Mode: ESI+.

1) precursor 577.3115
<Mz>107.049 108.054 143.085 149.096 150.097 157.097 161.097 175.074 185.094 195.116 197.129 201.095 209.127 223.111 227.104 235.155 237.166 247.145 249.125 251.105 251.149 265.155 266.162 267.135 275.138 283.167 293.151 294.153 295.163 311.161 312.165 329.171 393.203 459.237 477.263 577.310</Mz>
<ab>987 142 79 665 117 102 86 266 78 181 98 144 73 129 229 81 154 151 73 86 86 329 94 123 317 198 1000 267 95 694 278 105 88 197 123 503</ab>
<annotation>"C7H7O+" "" "C11H11+" "C10H13O+" "" "" "C11H13O+" "C11H11O2+" "C13H13O+" "C15H15+" "" "" "" "C16H15O+" "C15H15O2+" "C11H23O5+" "" "C19H19+" "C18H17O+" "C17H15O2+" "C11H23O6+" "C19H21O+" "" "C18H19O2+" "" "C19H23O2+" "C20H21O2+" "" "" "C20H23O3+" "" "C20H25O4+" "C25H29O4+ (loss of C10H16O3)" "C26H35O7+ (loss of C9H10)" "C30H37O5+ (loss of C5H8O2)" "precursor"</annotation>
Identity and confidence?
Tentatively CC=C(C)C(=O)OCC1(C)C2CC(C)C34C=C(C)C(OC(=O)C=CC=CC=CCCC)C3(O)C(O)C(CO)=CC(C4=O)C21 or a related isomer (C35H46O8, [M+H-H2O]+). Confidence 0.50. Eluted at 7.1 min.

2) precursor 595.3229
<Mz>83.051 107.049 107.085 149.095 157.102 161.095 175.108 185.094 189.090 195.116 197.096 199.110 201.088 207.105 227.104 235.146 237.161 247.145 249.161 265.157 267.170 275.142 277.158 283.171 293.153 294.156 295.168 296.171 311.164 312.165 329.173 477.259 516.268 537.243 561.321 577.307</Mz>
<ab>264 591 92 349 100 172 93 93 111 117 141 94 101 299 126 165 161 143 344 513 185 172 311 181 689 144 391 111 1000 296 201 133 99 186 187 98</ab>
<annotation>"C5H7O+" "C7H7O+" "C8H11+" "C10H13O+" "C12H13+" "C11H13O+" "" "C13H13O+" "C12H13O2+" "C15H15+" "C14H13O+" "C14H15O+" "C13H13O2+" "" "C15H15O2+" "C18H19+" "C18H21+" "" "C19H21+" "C19H21O+" "" "C20H19O+" "C20H21O+" "C19H23O2+" "C20H21O2+" "" "C20H23O2+" "" "C20H23O3+" "" "C20H25O4+" "C30H37O5+ (loss of C5H10O3)" "" "C31H37O8+ (loss of C4H10)" "" ""</annotation>
What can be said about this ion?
Best ion formula, uncertain: C35H47O8+. Confidence 0.58. Eluted at 7.2 min.

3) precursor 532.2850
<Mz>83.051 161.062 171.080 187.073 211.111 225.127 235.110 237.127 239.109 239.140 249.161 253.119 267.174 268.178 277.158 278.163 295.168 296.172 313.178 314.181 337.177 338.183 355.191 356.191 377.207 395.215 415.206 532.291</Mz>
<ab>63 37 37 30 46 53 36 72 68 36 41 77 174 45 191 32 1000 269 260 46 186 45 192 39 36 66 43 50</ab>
<annotation>"" "" "" "" "C15H15O+" "C16H17O+" "" "C17H17O+" "C16H15O2+" "" "C19H21+" "C17H17O2+" "C19H23O+" "" "C20H21O+" "" "C20H23O2+" "" "C20H25O3+" "" "C22H25O3+ (loss of C7H17NO5)" "" "C22H27O4+ (loss of C7H15NO4)" "" "" "" "C24H31O6+ (loss of C5H11NO2)" "precursor"</annotation>
Best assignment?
Ion C29H42NO8+, likely [M+NH4]+ of C29H38O8; structure open. A better scan would help confirm this. Confidence 0.87. Eluted at 7.3 min.

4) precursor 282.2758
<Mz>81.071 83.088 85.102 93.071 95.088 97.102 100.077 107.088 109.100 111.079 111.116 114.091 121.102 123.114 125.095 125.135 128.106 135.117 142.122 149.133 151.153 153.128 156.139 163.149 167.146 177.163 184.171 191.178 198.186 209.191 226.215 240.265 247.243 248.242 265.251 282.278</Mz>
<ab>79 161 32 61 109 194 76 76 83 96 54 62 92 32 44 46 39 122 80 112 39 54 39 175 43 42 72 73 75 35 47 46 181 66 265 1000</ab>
<annotation>"C6H9+" "" "C6H13+ (loss of C12H23NO)" "C7H9+ (loss of C11H27NO)" "" "C7H13+ (loss of C11H23NO)" "C5H10NO+ (loss of C13H26)" "" "C8H13+ (loss of C10H23NO)" "C7H11O+ (loss of C11H25N)" "C8H15+ (loss of C10H21NO)" "C6H12NO+ (loss of C12H24)" "C9H13+ (loss of C9H23NO)" "" "C8H13O+ (loss of C10H23N)" "" "C7H14NO+ (loss of C11H22)" "C10H15+ (loss of C8H21NO)" "C8H16NO+ (loss of C10H20)" "C11H17+ (loss of C7H19NO)" "" "C10H17O+ (loss of C8H19N)" "C9H18NO+ (loss of C9H18)" "" "" "" "C11H22NO+ (loss of C7H14)" "" "C12H24NO+ (loss of C6H12)" "C14H25O+ (loss of C4H11N)" "C14H28NO+ (loss of C4H8)" "C16H34N+ (loss of C2H2O)" "C18H31+ (loss of H2O + NH3)" "" "C18H33O+ (loss of NH3)" "precursor"</annotation>
What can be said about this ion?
Tentatively the lipid FA 18:1 amide (C18H35NO, [M+H]+). Confidence 0.62. Eluted at 7.4 min.

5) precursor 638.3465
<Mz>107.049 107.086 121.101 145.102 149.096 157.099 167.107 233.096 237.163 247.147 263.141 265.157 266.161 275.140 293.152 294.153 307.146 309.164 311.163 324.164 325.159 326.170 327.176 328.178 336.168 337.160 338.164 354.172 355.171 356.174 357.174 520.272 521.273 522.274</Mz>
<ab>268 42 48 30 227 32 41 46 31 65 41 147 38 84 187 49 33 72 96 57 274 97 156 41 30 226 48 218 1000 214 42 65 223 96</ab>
<annotation>"C7H7O+" "C8H11+" "C9H13+" "" "C10H13O+" "" "C10H15O2+" "C17H13O+" "" "C19H19+" "C19H19O+" "C19H21O+" "" "C20H19O+" "C20H21O2+" "" "" "C24H21+" "C20H23O3+" "C13H26NO8+" "C24H21O+" "" "" "" "" "C25H21O+" "" "C14H28NO9+" "C18H27O7+" "" "" "" "C28H41O9+ (loss of C5H11NO2)" ""</annotation>
What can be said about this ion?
Best ion formula, uncertain: C33H52NO11+. A better scan would help confirm this. Confidence 0.59. Eluted at 7.4 min.

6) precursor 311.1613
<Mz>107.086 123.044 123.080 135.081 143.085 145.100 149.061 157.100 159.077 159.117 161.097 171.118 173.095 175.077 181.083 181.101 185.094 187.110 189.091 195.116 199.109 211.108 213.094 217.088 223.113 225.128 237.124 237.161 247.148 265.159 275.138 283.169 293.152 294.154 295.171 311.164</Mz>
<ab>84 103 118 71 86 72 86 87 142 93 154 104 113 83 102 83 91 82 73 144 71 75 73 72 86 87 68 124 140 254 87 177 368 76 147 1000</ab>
<annotation>"C8H11+" "C7H7O2+ (loss of C13H16O)" "C8H11O+ (loss of C12H12O2)" "C9H11O+ (loss of C11H12O2)" "C11H11+ (loss of C9H12O3)" "C11H13+ (loss of C9H10O3)" "C9H9O2+ (loss of C11H14O)" "C12H13+ (loss of C8H10O3)" "" "C12H15+ (loss of C8H8O3)" "C11H13O+ (loss of C9H10O2)" "C13H15+ (loss of C7H8O3)" "C12H13O+ (loss of C8H10O2)" "C11H11O2+ (loss of C9H12O)" "" "C14H13+ (loss of C6H10O3)" "C13H13O+ (loss of C7H10O2)" "C13H15O+ (loss of C7H8O2)" "C12H13O2+ (loss of C8H10O)" "C15H15+ (loss of C5H8O3)" "C14H15O+ (loss of C6H8O2)" "" "" "" "C16H15O+ (loss of C4H8O2)" "C16H17O+ (loss of C4H6O2)" "" "C18H21+ (loss of C2H2O3)" "C19H19+ (loss of CH2O2 + H2O)" "C19H21O+ (loss of CH2O2)" "" "C19H23O2+ (loss of CO)" "C20H21O2+ (loss of H2O)" "" "" "precursor"</annotation>
Annotation?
Best ion formula, uncertain: C20H23O3+. Confidence 0.60. Eluted at 7.4 min.

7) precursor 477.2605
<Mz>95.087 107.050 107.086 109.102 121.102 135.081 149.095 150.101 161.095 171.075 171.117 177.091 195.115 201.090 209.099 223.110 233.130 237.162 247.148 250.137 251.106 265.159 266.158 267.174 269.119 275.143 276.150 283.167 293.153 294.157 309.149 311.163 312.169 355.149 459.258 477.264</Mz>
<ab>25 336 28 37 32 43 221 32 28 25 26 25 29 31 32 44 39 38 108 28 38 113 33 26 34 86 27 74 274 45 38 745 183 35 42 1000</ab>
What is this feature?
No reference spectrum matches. Formula candidates: C23H42O8P+ 0.27. Eluted at 7.5 min.

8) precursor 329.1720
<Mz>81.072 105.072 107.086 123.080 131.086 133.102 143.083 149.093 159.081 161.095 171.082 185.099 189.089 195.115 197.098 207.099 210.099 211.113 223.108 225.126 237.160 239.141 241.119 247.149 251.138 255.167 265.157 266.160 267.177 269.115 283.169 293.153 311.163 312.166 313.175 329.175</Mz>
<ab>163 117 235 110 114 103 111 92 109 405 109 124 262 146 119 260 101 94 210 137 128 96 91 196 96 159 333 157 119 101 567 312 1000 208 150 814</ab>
<annotation>"" "" "C8H11+" "C8H11O+" "C10H11+ (loss of C10H14O4)" "C10H13+ (loss of C10H12O4)" "C11H11+ (loss of C9H14O4)" "" "C11H11O+ (loss of C9H14O3)" "C11H13O+ (loss of C9H12O3)" "C12H11O+ (loss of C8H14O3)" "" "C12H13O2+ (loss of C8H12O2)" "C15H15+ (loss of C5H10O4)" "" "C12H15O3+ (loss of C8H10O)" "" "C15H15O+ (loss of C5H10O3)" "" "C16H17O+ (loss of C4H8O3)" "C18H21+ (loss of C2H4O4)" "C17H19O+ (loss of C3H6O3)" "" "C19H19+ (loss of CH6O4)" "" "" "C19H21O+ (loss of CH2O2 + H2O)" "" "C19H23O+ (loss of CH2O3)" "C17H17O3+ (loss of C3H8O)" "C19H23O2+ (loss of CH2O2)" "C20H21O2+ (loss of 2 H2O)" "C20H23O3+ (loss of H2O)" "" "" "precursor"</annotation>
Annotation?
Best ion formula, uncertain: C20H25O4+. Confidence 0.60. Eluted at 7.5 min.

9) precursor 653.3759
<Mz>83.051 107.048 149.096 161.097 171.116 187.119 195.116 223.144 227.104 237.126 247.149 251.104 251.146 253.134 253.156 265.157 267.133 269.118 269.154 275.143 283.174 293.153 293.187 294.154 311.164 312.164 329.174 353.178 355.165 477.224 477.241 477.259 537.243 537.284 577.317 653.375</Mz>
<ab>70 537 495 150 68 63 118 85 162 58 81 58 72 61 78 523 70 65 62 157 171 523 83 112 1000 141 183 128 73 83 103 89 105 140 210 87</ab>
<annotation>"C5H7O+" "C7H7O+" "C10H13O+" "C11H13O+" "C13H15+" "" "C15H15+" "C12H19N2O2+" "" "" "C19H19+" "" "C11H23O6+" "C16H17N2O+" "" "C19H21O+" "C13H19N2O4+" "C17H17O3+" "C18H21O2+" "C20H19O+" "C12H27O7+" "C20H21O2+" "" "" "C20H23O3+" "C12H26NO8+" "" "" "" "" "C28H33N2O5+ (loss of C9H20O3)" "" "C31H37O8+ (loss of C6H16N2)" "C32H41O7+ (loss of C5H12N2O)" "C35H45O7+ (loss of C2H8N2O)" "precursor"</annotation>
Best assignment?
Best ion formula, uncertain: C37H53N2O8+. Another ion of the same compound would help confirm this. Confidence 0.76. Eluted at 7.5 min.

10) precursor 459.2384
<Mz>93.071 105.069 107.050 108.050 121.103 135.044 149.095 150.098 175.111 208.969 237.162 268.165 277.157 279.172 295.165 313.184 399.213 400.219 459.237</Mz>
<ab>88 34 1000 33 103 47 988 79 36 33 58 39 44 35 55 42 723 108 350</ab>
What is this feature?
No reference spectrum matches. No confident formula. Mass differences fit C2H4O2 to 399.213. Small ions: 93.071 C7H9+. Eluted at 7.5 min.

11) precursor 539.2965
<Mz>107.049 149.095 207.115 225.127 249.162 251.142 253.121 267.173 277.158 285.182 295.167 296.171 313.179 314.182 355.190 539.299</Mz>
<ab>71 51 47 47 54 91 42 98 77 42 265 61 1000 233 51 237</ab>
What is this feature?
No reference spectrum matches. Formula candidates: C25H48O10P+ 0.18. Eluted at 7.5 min.

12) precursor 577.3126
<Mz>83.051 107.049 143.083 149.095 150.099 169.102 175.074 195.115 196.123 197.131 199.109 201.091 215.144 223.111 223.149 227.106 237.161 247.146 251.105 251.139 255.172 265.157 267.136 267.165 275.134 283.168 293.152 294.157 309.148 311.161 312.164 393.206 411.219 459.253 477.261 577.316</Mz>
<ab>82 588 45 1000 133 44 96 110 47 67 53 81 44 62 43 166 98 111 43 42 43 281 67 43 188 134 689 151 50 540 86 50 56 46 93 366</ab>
<annotation>"" "C7H7O+" "C11H11+" "C10H13O+" "" "C13H13+" "C11H11O2+" "C15H15+" "" "C15H17+" "C14H15O+" "C13H13O2+" "C15H19O+" "C16H15O+" "C17H19+" "C15H15O2+" "C18H21+" "C19H19+" "C17H15O2+" "" "C18H23O+" "C19H21O+" "C18H19O2+" "" "" "C19H23O2+" "C20H21O2+" "" "C20H21O3+" "C20H23O3+" "" "C25H29O4+ (loss of C10H16O3)" "C25H31O5+ (loss of C10H14O2)" "C30H35O4+ (loss of C5H10O3)" "C30H37O5+ (loss of C5H8O2)" "precursor"</annotation>
Which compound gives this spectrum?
Tentatively CC=C(C)C(=O)OCC1(C)C2CC(C)C34C=C(C)C(OC(=O)C=CC=CC=CCCC)C3(O)C(O)C(CO)=CC(C4=O)C21 or a related isomer (C35H46O8, [M+H-H2O]+). Confidence 0.51. Eluted at 7.7 min.

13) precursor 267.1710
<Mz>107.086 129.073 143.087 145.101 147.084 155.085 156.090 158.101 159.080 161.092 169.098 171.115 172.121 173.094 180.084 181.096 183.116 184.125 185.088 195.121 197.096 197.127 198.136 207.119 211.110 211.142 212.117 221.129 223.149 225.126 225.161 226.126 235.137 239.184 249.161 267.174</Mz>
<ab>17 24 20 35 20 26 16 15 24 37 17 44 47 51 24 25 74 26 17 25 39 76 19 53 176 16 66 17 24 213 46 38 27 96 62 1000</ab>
<annotation>"C8H11+ (loss of C11H12O)" "" "C11H11+ (loss of C8H12O)" "C11H13+ (loss of C8H10O)" "" "C12H11+ (loss of C7H12O)" "" "" "C11H11O+ (loss of C8H12)" "" "" "C13H15+ (loss of C6H8O)" "" "C12H13O+ (loss of C7H10)" "" "" "C14H15+ (loss of C5H8O)" "" "" "" "C14H13O+ (loss of C5H10)" "" "" "" "C15H15O+ (loss of C4H8)" "" "" "" "C17H19+ (loss of C2H4O)" "C16H17O+ (loss of C3H6)" "C17H21+ (loss of C2H2O)" "" "" "" "C19H21+ (loss of H2O)" "precursor"</annotation>
Annotation?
Best ion formula, uncertain: C19H23O+. Confidence 0.70. Eluted at 7.7 min.

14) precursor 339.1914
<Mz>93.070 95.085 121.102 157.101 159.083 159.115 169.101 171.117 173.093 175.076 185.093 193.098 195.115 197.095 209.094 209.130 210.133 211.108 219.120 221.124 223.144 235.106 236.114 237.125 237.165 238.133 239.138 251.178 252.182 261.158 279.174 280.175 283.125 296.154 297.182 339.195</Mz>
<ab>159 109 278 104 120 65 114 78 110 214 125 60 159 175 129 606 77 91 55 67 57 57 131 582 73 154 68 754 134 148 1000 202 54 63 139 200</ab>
<annotation>"C7H9+" "C7H11+" "C9H13+" "C12H13+ (loss of C10H14O3)" "" "C12H15+ (loss of C10H12O3)" "C13H13+ (loss of C9H14O3)" "C13H15+ (loss of C9H12O3)" "" "C11H11O2+ (loss of C11H16O)" "" "" "C15H15+ (loss of C7H12O3)" "C14H13O+ (loss of C8H14O2)" "C15H13O+ (loss of C7H14O2)" "C16H17+ (loss of C6H10O3)" "" "" "" "" "" "" "" "C17H17O+ (loss of C5H10O2)" "C18H21+ (loss of C4H6O3)" "" "" "C19H23+ (loss of C3H4O3)" "" "" "C20H23O+ (loss of C2H4O2)" "" "" "" "C20H25O2+ (loss of C2H2O)" "precursor"</annotation>
Annotation?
Best ion formula, uncertain: C22H27O3+. Possibly formed in the source. Confidence 0.64. Eluted at 7.9 min.

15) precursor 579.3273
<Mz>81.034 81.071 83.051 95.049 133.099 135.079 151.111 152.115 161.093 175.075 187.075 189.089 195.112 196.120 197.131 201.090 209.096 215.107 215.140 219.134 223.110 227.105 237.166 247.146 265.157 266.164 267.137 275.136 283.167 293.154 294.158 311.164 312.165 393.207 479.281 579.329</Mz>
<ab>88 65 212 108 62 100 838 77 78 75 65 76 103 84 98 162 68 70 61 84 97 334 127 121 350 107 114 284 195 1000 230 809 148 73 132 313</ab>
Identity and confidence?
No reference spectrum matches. No confident formula. Small ions: 83.051 C5H7O+, 81.071 C6H9+. Eluted at 8.2 min.

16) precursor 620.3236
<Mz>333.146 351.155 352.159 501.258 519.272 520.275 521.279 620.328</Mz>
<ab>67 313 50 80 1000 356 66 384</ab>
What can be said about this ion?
Best ion formula, uncertain: C34H47NNaO8+. Another ion of the same compound would help confirm this. Confidence 0.62. Eluted at 8.2 min.

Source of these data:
Source given for the study: eudicotyledons
MS platform: Maxis II q-TOF
Preparation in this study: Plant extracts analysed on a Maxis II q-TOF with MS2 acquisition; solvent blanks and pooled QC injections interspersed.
Data set: Various plant parts
